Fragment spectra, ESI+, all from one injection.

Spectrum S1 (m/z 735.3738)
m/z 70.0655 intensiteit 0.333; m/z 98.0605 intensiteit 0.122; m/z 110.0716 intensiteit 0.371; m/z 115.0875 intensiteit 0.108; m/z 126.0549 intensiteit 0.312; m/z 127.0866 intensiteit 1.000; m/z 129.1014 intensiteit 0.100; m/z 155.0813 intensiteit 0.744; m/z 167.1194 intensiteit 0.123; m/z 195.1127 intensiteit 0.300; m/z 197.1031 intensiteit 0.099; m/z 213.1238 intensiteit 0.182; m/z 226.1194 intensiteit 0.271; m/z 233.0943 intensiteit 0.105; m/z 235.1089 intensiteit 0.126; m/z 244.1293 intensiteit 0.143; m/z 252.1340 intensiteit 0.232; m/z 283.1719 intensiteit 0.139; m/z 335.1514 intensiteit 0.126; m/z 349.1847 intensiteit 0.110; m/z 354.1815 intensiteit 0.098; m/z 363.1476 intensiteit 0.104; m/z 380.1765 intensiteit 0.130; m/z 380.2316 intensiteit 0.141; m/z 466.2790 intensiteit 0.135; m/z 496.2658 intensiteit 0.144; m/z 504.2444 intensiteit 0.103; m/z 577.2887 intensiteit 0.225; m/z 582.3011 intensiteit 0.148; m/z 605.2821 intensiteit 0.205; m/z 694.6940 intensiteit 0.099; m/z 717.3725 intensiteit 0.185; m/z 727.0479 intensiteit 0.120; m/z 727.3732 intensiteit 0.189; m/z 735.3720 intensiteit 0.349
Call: Small ions: 115.0875 C5H11N2O+, 98.0605 C5H8NO+, 70.0655 C4H8N+. Retention 163 s.

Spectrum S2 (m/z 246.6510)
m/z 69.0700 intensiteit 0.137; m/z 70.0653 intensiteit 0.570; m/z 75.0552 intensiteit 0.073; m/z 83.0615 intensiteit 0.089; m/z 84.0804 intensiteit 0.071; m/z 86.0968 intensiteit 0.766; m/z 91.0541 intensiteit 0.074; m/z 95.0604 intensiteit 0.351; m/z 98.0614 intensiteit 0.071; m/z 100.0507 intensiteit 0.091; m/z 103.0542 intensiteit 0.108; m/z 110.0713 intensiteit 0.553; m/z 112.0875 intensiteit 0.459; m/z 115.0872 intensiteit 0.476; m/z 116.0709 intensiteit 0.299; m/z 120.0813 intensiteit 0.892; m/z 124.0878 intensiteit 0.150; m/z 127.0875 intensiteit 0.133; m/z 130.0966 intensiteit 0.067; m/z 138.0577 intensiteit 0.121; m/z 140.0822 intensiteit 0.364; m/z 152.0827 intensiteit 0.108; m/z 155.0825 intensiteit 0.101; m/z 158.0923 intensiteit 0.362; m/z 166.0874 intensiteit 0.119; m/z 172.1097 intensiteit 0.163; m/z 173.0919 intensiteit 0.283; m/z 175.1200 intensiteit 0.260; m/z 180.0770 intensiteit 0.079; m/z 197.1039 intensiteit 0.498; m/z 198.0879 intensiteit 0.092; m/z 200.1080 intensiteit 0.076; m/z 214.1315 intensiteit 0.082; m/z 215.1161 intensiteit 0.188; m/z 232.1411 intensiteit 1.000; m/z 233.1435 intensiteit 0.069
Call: No confident match or formula. Retention 164 s.

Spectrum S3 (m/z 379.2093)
m/z 70.0642 intensiteit 0.111; m/z 84.0450 intensiteit 0.063 C4H6NO+; m/z 95.0618 intensiteit 0.114; m/z 96.0662 intensiteit 0.052; m/z 110.0728 intensiteit 0.178; m/z 112.0873 intensiteit 0.212 C5H10N3+; m/z 113.0715 intensiteit 0.070 C5H9N2O+; m/z 115.0875 intensiteit 0.101 C5H11N2O+; m/z 120.0827 intensiteit 0.197; m/z 127.0848 intensiteit 0.107; m/z 129.1042 intensiteit 0.080; m/z 130.0520 intensiteit 0.054; m/z 130.1051 intensiteit 0.064; m/z 131.0013 intensiteit 0.050; m/z 140.0816 intensiteit 0.138 C6H10N3O+; m/z 152.0804 intensiteit 0.106; m/z 156.0839 intensiteit 0.052; m/z 158.0904 intensiteit 0.127; m/z 166.0867 intensiteit 0.122 C9H12NO2+; m/z 173.0898 intensiteit 0.125; m/z 175.1182 intensiteit 0.077; m/z 191.1186 intensiteit 0.060 C11H15N2O+; m/z 195.1194 intensiteit 0.050; m/z 197.1030 intensiteit 0.229 C8H13N4O2+; m/z 198.1072 intensiteit 0.058; m/z 214.1291 intensiteit 0.067; m/z 215.1148 intensiteit 0.156 C8H15N4O3+; m/z 232.1417 intensiteit 1.000 C8H18N5O3+; m/z 233.1424 intensiteit 0.078; m/z 235.1159 intensiteit 0.051 C6H15N6O4+; m/z 238.1229 intensiteit 0.052; m/z 262.1606 intensiteit 0.066; m/z 266.1117 intensiteit 0.067; m/z 305.1587 intensiteit 0.146; m/z 322.1848 intensiteit 0.061; m/z 379.2078 intensiteit 0.272 precursor
Call: Tentatively Gly-Arg-Phe, NCC(=O)NC(CCCN=C(N)N)C(=O)NC(Cc1ccccc1)C(=O)O or a related isomer (C17H26N6O4, [M+H]+). Likely class: Polypeptides. Retention 164 s.
Chance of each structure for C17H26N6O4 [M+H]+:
Gly-Arg-Phe, NCC(=O)NC(CCCN=C(N)N)C(=O)NC(Cc1ccccc1)C(=O)O 0.57
Arg-Gly-Phe, NC(N)=NCCCC(N)C(=O)NCC(=O)NC(Cc1ccccc1)C(=O)O 0.10
something else 0.33

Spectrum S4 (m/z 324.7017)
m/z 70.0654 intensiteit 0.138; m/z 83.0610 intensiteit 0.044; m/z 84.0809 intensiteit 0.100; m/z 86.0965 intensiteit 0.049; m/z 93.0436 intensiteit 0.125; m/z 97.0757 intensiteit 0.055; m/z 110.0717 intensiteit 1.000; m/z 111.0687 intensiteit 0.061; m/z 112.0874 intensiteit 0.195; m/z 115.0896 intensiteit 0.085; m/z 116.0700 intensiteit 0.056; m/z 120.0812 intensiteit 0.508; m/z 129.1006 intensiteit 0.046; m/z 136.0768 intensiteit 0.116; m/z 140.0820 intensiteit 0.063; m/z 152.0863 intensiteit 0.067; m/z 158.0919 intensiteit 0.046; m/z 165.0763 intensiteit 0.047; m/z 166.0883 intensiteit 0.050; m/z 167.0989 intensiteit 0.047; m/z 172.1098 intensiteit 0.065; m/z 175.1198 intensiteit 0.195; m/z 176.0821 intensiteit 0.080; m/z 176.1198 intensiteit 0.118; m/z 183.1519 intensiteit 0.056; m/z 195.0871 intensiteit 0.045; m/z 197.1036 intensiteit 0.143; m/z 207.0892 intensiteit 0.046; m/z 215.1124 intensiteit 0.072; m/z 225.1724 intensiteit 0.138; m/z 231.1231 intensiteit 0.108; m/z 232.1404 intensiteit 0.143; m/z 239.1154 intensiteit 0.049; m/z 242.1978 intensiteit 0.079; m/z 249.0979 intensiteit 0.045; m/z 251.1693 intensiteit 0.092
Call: Small ions: 120.0812 C8H10N+, 97.0757 C5H9N2+, 84.0809 C5H10N+, 70.0654 C4H8N+. Retention 161 s.

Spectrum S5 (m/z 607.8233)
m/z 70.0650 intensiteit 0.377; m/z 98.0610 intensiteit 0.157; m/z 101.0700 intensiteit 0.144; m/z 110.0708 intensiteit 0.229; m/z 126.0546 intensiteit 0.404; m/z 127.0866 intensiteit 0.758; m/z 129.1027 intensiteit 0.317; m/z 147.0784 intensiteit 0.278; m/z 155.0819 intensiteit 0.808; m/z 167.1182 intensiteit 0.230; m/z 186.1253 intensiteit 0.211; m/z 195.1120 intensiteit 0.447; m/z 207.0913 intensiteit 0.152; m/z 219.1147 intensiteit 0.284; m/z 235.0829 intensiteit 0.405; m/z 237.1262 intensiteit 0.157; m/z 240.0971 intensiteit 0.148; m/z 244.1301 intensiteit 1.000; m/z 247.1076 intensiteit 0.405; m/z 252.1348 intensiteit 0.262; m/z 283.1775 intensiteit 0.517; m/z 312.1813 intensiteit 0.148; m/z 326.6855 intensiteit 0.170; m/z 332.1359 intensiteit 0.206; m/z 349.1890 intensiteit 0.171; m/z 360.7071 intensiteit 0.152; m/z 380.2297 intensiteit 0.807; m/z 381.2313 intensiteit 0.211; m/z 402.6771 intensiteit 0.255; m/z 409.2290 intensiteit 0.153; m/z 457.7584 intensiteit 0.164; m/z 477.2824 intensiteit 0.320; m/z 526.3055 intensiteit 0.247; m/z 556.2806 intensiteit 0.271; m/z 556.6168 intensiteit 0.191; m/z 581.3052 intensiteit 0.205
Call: Small ions: 110.0708 C5H8N3+, 98.0610 C5H8NO+, 70.0650 C4H8N+. Retention 160 s.

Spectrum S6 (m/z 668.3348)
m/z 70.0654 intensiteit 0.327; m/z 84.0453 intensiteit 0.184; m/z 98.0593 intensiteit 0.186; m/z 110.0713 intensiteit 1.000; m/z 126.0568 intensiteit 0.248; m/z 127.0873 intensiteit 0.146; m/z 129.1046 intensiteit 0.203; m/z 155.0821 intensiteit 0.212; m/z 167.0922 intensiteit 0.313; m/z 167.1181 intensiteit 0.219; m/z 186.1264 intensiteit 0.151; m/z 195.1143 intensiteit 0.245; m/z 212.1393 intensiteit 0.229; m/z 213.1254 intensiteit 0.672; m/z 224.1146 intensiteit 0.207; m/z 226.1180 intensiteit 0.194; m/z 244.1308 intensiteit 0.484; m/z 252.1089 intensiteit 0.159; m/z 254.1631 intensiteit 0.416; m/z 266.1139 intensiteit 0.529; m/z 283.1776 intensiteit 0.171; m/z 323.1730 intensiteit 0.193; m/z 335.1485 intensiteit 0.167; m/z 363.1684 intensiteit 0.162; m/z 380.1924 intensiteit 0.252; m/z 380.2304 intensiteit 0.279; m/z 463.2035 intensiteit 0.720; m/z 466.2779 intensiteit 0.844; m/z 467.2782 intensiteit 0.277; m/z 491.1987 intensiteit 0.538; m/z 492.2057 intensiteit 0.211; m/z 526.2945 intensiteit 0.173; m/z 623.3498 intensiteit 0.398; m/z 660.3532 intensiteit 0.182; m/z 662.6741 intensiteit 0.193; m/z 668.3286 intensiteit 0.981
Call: Small ions: 127.0873 C6H11N2O+, 110.0713 C5H8N3+, 84.0453 C4H6NO+, 70.0654 C4H8N+. Retention 164 s.

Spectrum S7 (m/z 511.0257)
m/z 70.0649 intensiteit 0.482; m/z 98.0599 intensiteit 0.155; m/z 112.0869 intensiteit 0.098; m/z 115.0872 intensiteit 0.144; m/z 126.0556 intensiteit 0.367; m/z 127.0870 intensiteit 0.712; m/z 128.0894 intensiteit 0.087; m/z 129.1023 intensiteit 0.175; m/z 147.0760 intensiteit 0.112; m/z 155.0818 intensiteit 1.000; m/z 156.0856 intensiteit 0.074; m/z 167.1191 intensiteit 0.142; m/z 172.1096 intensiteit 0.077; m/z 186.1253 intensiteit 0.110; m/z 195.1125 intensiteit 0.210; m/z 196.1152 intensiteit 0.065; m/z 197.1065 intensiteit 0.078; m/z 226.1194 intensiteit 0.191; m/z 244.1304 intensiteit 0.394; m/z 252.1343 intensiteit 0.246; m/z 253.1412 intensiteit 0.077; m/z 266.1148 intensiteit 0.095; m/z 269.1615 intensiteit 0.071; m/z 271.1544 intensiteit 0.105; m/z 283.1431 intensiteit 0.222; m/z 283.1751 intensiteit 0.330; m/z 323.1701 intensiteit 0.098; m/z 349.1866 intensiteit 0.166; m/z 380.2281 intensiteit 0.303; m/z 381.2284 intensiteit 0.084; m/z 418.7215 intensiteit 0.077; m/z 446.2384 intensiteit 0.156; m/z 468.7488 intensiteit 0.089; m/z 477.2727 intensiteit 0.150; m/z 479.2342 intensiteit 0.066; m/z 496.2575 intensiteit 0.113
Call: Small ions: 167.1191 C9H15N2O+, 147.0760 C5H11N2O3+, 126.0556 C6H8NO2+, 115.0872 C5H11N2O+, 112.0869 C5H10N3+, 70.0649 C4H8N+. Retention 162 s.

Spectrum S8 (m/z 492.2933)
m/z 70.0647 intensiteit 0.086 C4H8N+; m/z 72.0805 intensiteit 0.113 C4H10N+; m/z 86.0967 intensiteit 0.125 C5H12N+; m/z 110.0722 intensiteit 0.207 C5H8N3+; m/z 120.0637 intensiteit 0.047; m/z 120.0802 intensiteit 0.119; m/z 126.0524 intensiteit 0.045; m/z 129.1020 intensiteit 0.098 C6H13N2O+; m/z 157.1337 intensiteit 0.853 C8H17N2O+; m/z 158.1367 intensiteit 0.124; m/z 159.1140 intensiteit 0.206 C7H15N2O2+; m/z 171.0769 intensiteit 0.210 C7H11N2O3+; m/z 173.0931 intensiteit 0.049 C7H13N2O3+; m/z 175.1185 intensiteit 0.123; m/z 185.1291 intensiteit 1.000 C9H17N2O2+; m/z 186.1331 intensiteit 0.134; m/z 187.1080 intensiteit 0.262 C8H15N2O3+; m/z 189.0876 intensiteit 0.163 C7H13N2O4+; m/z 197.1037 intensiteit 0.090 C8H13N4O2+; m/z 207.0961 intensiteit 0.137; m/z 213.1580 intensiteit 0.041; m/z 270.1472 intensiteit 0.078; m/z 284.1979 intensiteit 0.186 C14H26N3O3+; m/z 305.1575 intensiteit 0.051 C10H21N6O5+; m/z 306.1686 intensiteit 0.053 C13H20N7O2+; m/z 323.1805 intensiteit 0.042; m/z 345.2267 intensiteit 0.261 C14H29N6O4+; m/z 346.2292 intensiteit 0.042; m/z 398.1111 intensiteit 0.044; m/z 492.2923 intensiteit 0.322 precursor
Call: Ion C23H38N7O5+, likely [M+H]+ of C23H37N7O5; structure open. This scan alone may not settle the call. Retention 165 s.
Chance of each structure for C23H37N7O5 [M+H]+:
CCC(C)C(N)C(=O)NCC(=O)NC(CCCNC(=N)N)C(=O)NC(Cc1ccccc1)C(=O)O (in silico) 0.14
something else 0.86

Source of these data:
Species: Homo sapiens
Acquired on: maXis
This injection: method: Vials; time: time point 1; extract: methanol; material: saliva; treatment: before tooth brushing
Dataset: SEED - Saliva Metabolomics
Keywords: SEED, Saliva
Accession: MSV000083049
